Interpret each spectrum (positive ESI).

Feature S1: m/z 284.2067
89.0602(53) "C4H9O2+"
133.0859(50) "C6H13O3+"
134.0892(4)
151.0964(5) "C6H15O4+"
177.1120(9)
195.1225(4) "C8H19O5+ (C4H11NO lost)"
239.1486(100) "C10H23O6+ (C2H7N lost)"
240.1519(14)
ID: [M+NH4]+ of C12H26O6; best candidate, uncertain: 3,6,9,12,15-Pentaoxaheptadecan-1-ol, CCOCCOCCOCCOCCOCCO. Likely class: Organooxygen compounds. (p = 0.55). Observed at 0.8 min.
Possible structures for C12H26O6 [M+NH4]+ (probability): 3,6,9,12,15-Pentaoxaheptadecan-1-ol, CCOCCOCCOCCOCCOCCO: 55%; not listed: 45%

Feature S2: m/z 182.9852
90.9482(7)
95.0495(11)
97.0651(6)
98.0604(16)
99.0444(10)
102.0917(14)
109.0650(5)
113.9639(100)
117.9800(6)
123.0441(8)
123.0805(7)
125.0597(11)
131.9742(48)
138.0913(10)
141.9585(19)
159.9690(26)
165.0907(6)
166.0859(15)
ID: Likely iron adduct ion: FeC5H7N2O2+. A better scan would help confirm this. (p = 0.92). Observed at 0.8 min.

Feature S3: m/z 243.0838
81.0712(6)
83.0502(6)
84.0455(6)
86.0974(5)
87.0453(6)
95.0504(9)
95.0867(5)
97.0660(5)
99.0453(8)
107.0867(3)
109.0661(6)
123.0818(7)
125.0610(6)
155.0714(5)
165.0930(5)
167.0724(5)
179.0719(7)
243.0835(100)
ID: No confident match or formula. Observed at 0.8 min.

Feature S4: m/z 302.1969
86.0978(9)
102.0917(72) "C5H12NO+"
123.0441(40) "C7H7O2+"
123.1169(18) "C9H15+"
137.0614(8)
139.0388(20) "C7H7O3+"
147.0438(22) "C9H7O2+"
151.0388(100) "C8H7O3+"
152.0443(8)
163.0389(9) "C9H7O3+"
165.0568(14)
181.0493(16)
193.0495(12)
200.1058(8)
200.1307(9)
202.1077(11) "C9H16NO4+"
203.0556(8)
302.1960(64) "C15H28NO5+ (precursor)"
ID: [M+H]+ of C15H27NO5; best candidate, uncertain: CC1(C)CC(OC(=O)CCC(=O)O)CC(C)(C)N1CCO. A better scan would help confirm this. (p = 0.60). Observed at 0.7 min.
Possible structures for C15H27NO5 [M+H]+ (probability): CC1(C)CC(OC(=O)CCC(=O)O)CC(C)(C)N1CCO: 60%; not listed: 40%

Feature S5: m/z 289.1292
85.0660(4)
86.0970(7) "C5H12N+"
111.0455(6)
123.0442(18) "C7H7O2+"
127.0406(5)
135.0440(16) "C8H7O2+"
139.0407(28)
147.0456(4)
151.0407(6)
165.0568(4)
167.1091(5)
176.1204(6) "C12H16O+•"
212.0709(11) "C13H10NO2+ (CH7N3O lost)"
230.0809(60) "C13H12NO3+ (CH5N3 lost)"
231.0844(11)
257.1144(6)
271.1188(12) "C14H15N4O2+ (H2O lost)"
289.1288(100) "C14H17N4O3+ (precursor)"
ID: C14H17N4O3+; most likely C14H16N4O3 as [M+H]+. No structure assigned. (p = 0.75). Observed at 0.7 min.

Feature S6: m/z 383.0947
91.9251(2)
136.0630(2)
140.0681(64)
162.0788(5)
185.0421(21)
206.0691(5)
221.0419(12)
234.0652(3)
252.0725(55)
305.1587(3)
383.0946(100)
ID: Composition C15H20NaO10+; not identified further. A better scan would help confirm this. Observed at 0.7 min.

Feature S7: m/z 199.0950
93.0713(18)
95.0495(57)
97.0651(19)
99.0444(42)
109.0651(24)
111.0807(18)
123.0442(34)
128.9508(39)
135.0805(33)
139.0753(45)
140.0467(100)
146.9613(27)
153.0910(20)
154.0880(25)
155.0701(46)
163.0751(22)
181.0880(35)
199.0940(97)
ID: Precursor loses 2 H2O to 163.0751, CH2O2 to 153.0910, C2H4O2 to 139.0753, CH2O2 + H2O to 135.0805. Small ions: 123.0442 C7H7O2+, 111.0807 C7H11O+, 109.0651 C7H9O+, 99.0444 C5H7O2+, 97.0651 C6H9O+, 95.0495 C6H7O+. Observed at 0.7 min.

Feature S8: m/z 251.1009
81.0710(2)
85.0295(2) "C4H5O2+"
87.0454(7)
89.0602(17) "C4H9O2+"
99.0452(4)
103.0393(22) "C4H7O3+"
109.0661(2)
113.0608(3) "C6H9O2+"
121.0873(4)
131.0703(8) "C6H11O3+"
133.0858(12) "C6H13O3+"
197.1187(2)
207.1259(4)
209.1189(3)
211.0112(4)
234.1152(2)
235.1114(5)
251.1003(100) "C10H16N2NaO4+ (precursor)"
ID: Tentative composition C10H16N2NaO4+. (p = 0.56). Observed at 0.7 min.
Possible structures for C10H16N2O4 [M+Na]+ (probability): 3-(3,6-dioxo-5-propan-2-ylpiperazin-2-yl)propanoic acid, CC(C)C1NC(=O)C(CCC(=O)O)NC1=O: 14%; not listed: 86%

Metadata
Listed for the study as a whole: Homo sapiens, environmental samples
MS platform: Orbitrap (Q-Exactive)
Preparation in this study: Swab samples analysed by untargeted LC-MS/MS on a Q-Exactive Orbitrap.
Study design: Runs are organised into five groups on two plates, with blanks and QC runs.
Run details: material: swab
Accession: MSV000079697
